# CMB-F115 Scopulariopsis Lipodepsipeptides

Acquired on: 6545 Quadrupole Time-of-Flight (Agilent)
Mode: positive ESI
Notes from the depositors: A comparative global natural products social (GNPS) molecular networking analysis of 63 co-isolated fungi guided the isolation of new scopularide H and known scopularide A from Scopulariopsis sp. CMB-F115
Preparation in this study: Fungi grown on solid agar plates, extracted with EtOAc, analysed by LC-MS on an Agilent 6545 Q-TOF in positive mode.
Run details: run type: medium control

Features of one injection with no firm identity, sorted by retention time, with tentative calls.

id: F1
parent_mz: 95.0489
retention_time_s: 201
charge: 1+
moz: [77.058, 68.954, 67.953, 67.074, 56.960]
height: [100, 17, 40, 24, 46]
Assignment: Tentative composition C6H7O+. Some main peaks are unassigned, so the spectrum may be mixed.

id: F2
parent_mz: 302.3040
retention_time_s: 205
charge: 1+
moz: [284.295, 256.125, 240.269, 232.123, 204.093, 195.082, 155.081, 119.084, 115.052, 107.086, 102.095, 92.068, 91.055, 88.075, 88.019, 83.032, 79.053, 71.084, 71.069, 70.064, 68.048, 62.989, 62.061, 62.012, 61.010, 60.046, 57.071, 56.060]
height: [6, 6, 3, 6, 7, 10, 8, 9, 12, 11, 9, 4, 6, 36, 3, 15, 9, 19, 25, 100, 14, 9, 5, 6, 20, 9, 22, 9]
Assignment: Ion C18H40NO2+, likely [M+H]+ of C18H39NO2; structure open. Likely class: Fatty Acyls.
Peak formulas, by exact mass: m/z 57.071 C4H9+; m/z 62.061 C2H8NO+; m/z 68.048 C4H6N+; m/z 70.064 C4H8N+; m/z 71.084 C5H11+; m/z 79.053 C6H7+; m/z 88.075 C4H10NO+; m/z 107.086 C8H11+ (loss of C10H29NO2); m/z 284.295 C18H38NO+ (loss of H2O)
Possible structures (probability): 2,2'-(Tetradecylimino)diethanol, CCCCCCCCCCCCCCN(CCO)CCO as [M+H]+, p=0.14; stearic acid, CCCCCCCCCCCCCCCCCC(=O)O as [M+NH4]+, p=0.05; not listed, p=0.81

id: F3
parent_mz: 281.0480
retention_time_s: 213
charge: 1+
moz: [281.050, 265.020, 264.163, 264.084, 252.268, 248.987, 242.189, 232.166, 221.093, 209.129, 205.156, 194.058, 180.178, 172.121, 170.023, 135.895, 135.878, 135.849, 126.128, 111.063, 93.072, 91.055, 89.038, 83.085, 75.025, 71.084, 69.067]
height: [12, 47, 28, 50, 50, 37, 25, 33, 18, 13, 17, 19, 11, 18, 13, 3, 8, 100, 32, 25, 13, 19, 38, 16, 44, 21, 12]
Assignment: By mass alone: 71.084 C5H11+.

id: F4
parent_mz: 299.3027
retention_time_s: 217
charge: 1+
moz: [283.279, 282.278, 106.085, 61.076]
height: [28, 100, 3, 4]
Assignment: Formula candidates: C18H39N2O+ 0.68. If right, neutral C18H38N2O, [M+H]+. Assuming C18H39N2O+: main product ions: 282.278 C18H36NO+, 61.076 C2H9N2+. Mass differences fit NH3 to 282.278.

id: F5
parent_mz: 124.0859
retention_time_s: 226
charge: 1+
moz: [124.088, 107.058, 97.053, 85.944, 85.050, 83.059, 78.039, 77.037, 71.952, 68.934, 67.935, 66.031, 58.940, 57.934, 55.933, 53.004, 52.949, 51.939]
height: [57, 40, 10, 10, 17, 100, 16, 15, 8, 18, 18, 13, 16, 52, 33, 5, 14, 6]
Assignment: Tentative composition C6H10N3+. Some main peaks are unassigned, so the spectrum may be mixed.

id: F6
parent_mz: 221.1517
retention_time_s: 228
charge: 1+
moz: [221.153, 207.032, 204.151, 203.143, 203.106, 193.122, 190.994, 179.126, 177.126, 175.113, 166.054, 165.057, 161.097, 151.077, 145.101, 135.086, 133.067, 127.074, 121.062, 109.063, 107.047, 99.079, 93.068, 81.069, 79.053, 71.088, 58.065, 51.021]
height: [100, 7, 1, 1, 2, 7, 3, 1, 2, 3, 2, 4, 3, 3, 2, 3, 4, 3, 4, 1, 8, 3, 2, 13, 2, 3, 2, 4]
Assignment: Tentative composition C14H21O2+.
Peak formulas, by exact mass: m/z 51.021 C4H3+ (loss of C10H18O2); m/z 79.053 C6H7+ (loss of C8H14O2); m/z 81.069 C6H9+ (loss of C8H12O2); m/z 93.068 C7H9+ (loss of C7H12O2); m/z 99.079 C6H11O+ (loss of C8H10O); m/z 109.063 C7H9O+ (loss of C7H12O); m/z 127.074 C7H11O2+ (loss of C7H10); m/z 145.101 C11H13+ (loss of C3H8O2); m/z 161.097 C11H13O+ (loss of C3H8O); m/z 175.113 C12H15O+ (loss of C2H6O); m/z 177.126 C12H17O+ (loss of C2H4O); m/z 193.122 C12H17O2+ (loss of C2H4); m/z 203.143 C14H19O+ (loss of H2O); m/z 221.153 C14H21O2+ (precursor)

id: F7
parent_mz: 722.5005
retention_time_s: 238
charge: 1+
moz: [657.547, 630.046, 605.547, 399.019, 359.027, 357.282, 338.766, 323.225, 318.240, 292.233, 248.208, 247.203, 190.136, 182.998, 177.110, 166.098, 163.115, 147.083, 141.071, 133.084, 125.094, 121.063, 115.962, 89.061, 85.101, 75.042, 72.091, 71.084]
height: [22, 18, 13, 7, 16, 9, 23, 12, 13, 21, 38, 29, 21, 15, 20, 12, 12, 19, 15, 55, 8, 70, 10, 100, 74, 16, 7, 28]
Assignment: Ion C37H72NO12+, likely [M+NH4]+ of C37H68O12; structure open. Some main peaks are unassigned, so the spectrum may be mixed.

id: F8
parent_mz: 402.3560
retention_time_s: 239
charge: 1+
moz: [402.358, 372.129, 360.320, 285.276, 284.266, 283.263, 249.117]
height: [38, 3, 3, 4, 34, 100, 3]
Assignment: [M]+ of C23H48NO4; a weak lead is 2-hexadecanoyloxyethyl-bis(2-hydroxyethyl)-methylazanium, CCCCCCCCCCCCCCCC(=O)OCC[N+](C)(CCO)CCO or something close to it.
Peak formulas, by exact mass: m/z 283.263 C18H35O2+ (loss of C5H13NO2); m/z 285.276 C18H37O2+ (loss of C5H11NO2); m/z 402.358 C23H48NO4+ (precursor)
Possible structures (probability): 2-hexadecanoyloxyethyl-bis(2-hydroxyethyl)-methylazanium, CCCCCCCCCCCCCCCC(=O)OCC[N+](C)(CCO)CCO as [M]+, p=0.69; 2-[2-[2-(methylamino)ethoxy]ethoxy]ethyl hexadecanoate, CCCCCCCCCCCCCCCC(=O)OCCOCCOCCNC as [M+H]+, p=0.03; not listed, p=0.28

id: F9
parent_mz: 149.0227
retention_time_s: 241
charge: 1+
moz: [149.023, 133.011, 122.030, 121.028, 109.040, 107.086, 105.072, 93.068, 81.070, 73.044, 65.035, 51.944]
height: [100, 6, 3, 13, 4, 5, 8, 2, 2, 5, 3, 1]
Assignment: Tentative composition C8H5O3+.

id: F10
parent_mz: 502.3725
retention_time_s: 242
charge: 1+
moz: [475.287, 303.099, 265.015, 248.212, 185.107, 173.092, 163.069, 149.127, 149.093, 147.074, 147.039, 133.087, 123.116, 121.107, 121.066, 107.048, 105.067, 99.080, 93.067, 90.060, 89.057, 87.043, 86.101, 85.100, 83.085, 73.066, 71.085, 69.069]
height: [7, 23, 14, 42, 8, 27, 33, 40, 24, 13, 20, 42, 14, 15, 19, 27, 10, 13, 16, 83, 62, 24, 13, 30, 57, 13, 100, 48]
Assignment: Tentative composition C27H52NO7+.
Peak formulas, by exact mass: m/z 69.069 C5H9+; m/z 71.085 C5H11+; m/z 73.066 C4H9O+; m/z 83.085 C6H11+; m/z 85.100 C6H13+; m/z 87.043 C4H7O2+; m/z 99.080 C6H11O+; m/z 107.048 C7H7O+; m/z 121.066 C8H9O+; m/z 123.116 C9H15+
Possible structures for C27H48O7 [M+NH4]+ (probability): CCCCCCCCCc1ccc(OCCOCCOCCOCCOCCOCCO)cc1, p=0.21; CCCCCCCCCc1ccccc1OCCOCCOCCOCCOCCOCCO, p=0.06; CCCCCCC(C)(C)c1ccc(OCCOCCOCCOCCOCCOCCO)cc1, p=0.06; CCCCCC(C)(CC)c1ccc(OCCOCCOCCOCCOCCOCCO)cc1, p=0.05; not listed, p=0.62

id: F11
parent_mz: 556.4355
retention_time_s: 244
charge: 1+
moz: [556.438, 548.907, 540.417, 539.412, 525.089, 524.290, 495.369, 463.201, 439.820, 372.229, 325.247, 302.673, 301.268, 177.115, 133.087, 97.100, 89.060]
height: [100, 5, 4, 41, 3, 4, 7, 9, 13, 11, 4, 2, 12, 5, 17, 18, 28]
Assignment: Mass differences fit NH3 to 539.412. By mass alone: 97.100 C7H13+, 89.060 C4H9O2+.

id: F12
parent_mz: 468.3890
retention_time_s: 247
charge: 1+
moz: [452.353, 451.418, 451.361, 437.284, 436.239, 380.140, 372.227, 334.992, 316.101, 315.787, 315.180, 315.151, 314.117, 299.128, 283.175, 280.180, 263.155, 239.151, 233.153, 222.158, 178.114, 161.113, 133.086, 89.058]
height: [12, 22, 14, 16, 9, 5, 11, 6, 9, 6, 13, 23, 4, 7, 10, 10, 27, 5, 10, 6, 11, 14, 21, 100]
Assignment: Tentative composition C24H54NO7+. The call may need more than this one scan. Some main peaks are unassigned, so the spectrum may be mixed.

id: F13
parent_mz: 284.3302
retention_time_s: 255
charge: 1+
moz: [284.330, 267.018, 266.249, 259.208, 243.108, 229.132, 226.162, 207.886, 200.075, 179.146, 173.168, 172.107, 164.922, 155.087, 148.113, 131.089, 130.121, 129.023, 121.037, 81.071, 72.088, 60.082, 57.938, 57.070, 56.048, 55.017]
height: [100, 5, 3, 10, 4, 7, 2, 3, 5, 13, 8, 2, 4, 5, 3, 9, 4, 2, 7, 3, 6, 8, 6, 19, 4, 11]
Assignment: Tentative composition C19H42N+.

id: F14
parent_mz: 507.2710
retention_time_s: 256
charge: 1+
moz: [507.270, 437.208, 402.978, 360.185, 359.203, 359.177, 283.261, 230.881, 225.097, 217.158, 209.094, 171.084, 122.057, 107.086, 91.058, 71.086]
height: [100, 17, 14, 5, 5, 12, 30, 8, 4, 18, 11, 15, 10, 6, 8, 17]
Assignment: [M+Na]+ of C29H40O6, probably CCCc1ccc(C2OC(C(O)CO)C3OC(c4ccc(CCC)cc4)OC(CCC)C3O2)cc1. Likely class: Benzene and substituted derivatives. This ion alone may not settle the call.
Peak formulas, by exact mass: m/z 71.086 C5H11+; m/z 107.086 C8H11+; m/z 283.261 C18H35O2+; m/z 507.270 C29H40NaO6+ (precursor)

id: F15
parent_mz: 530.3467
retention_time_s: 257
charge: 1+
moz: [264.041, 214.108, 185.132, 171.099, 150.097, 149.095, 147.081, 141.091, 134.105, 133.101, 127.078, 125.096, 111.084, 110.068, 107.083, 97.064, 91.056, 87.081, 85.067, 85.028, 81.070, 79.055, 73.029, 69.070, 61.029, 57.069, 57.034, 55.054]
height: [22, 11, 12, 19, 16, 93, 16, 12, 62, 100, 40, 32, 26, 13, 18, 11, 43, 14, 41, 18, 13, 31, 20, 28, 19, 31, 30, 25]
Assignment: Ion C31H48NO6+, likely [M+NH4]+ of C31H44O6; structure open. A better scan would help confirm this.
Peak formulas, by exact mass: m/z 55.054 C4H7+; m/z 57.034 C3H5O+; m/z 57.069 C4H9+; m/z 61.029 C2H5O2+; m/z 69.070 C5H9+; m/z 73.029 C3H5O2+; m/z 79.055 C6H7+; m/z 81.070 C6H9+; m/z 85.028 C4H5O2+; m/z 87.081 C5H11O+; m/z 97.064 C6H9O+; m/z 125.096 C8H13O+; m/z 133.101 C10H13+; m/z 141.091 C8H13O2+; m/z 147.081 C10H11O+; m/z 149.095 C10H13O+; m/z 185.132 C14H17+; m/z 214.108 C10H16NO4+

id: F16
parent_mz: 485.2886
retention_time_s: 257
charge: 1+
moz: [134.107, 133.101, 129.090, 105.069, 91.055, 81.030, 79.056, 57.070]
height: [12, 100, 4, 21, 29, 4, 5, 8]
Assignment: [M+H]+ of C29H40O6, probably CCCc1ccc(C2OC(C(O)CO)C3OC(c4ccc(CCC)cc4)OC(CCC)C3O2)cc1. Likely class: Benzene and substituted derivatives.
Peak formulas, by exact mass: m/z 57.070 C4H9+; m/z 91.055 C7H7+ benzyl/tropylium; m/z 105.069 C8H9+; m/z 133.101 C10H13+
Possible structures for C29H40O6 [M+H]+ (probability): CCCc1ccc(C2OC(C(O)CO)C3OC(c4ccc(CCC)cc4)OC(CCC)C3O2)cc1, p=0.84; not listed, p=0.16

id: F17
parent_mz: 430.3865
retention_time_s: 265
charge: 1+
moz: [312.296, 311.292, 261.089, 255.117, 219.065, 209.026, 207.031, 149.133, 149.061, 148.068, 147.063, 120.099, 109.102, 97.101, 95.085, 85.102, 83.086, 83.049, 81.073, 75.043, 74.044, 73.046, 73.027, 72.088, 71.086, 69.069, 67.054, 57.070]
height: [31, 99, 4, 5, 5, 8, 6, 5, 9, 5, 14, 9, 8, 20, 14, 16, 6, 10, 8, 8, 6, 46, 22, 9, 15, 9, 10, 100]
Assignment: Tentative composition C25H52NO4+.
Peak formulas, by exact mass: m/z 57.070 C4H9+; m/z 67.054 C5H7+; m/z 69.069 C5H9+; m/z 71.086 C5H11+; m/z 73.027 C3H5O2+; m/z 75.043 C3H7O2+; m/z 83.049 C5H7O+; m/z 83.086 C6H11+; m/z 85.102 C6H13+; m/z 95.085 C7H11+; m/z 97.101 C7H13+; m/z 109.102 C8H13+; m/z 149.133 C11H17+; m/z 311.292 C20H39O2+ (loss of C5H13NO2)

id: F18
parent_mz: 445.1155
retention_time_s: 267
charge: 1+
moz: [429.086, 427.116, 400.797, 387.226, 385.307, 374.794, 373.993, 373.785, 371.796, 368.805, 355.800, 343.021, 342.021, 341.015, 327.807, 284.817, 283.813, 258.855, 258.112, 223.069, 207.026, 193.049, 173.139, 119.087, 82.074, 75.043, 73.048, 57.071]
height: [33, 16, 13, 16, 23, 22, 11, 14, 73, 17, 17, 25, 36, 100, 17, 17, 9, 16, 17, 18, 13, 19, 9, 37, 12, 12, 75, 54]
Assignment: By mass alone: 75.043 C3H7O2+, 57.071 C4H9+.

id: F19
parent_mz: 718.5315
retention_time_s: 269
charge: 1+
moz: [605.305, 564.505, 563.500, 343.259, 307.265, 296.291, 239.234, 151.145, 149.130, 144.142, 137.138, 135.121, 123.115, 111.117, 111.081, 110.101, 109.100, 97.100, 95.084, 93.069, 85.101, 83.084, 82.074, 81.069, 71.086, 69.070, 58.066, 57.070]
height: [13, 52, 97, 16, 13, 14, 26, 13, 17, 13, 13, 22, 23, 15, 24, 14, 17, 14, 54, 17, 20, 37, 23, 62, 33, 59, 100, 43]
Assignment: Tentative composition C39H77NO8P+.
Peak formulas, by exact mass: m/z 57.070 C4H9+; m/z 69.070 C5H9+; m/z 71.086 C5H11+; m/z 81.069 C6H9+; m/z 83.084 C6H11+; m/z 85.101 C6H13+; m/z 93.069 C7H9+; m/z 95.084 C7H11+; m/z 97.100 C7H13+; m/z 109.100 C8H13+; m/z 111.081 C7H11O+; m/z 111.117 C8H15+; m/z 307.265 C20H35O2+; m/z 563.500 C36H67O4+ (loss of C3H10NO4P)
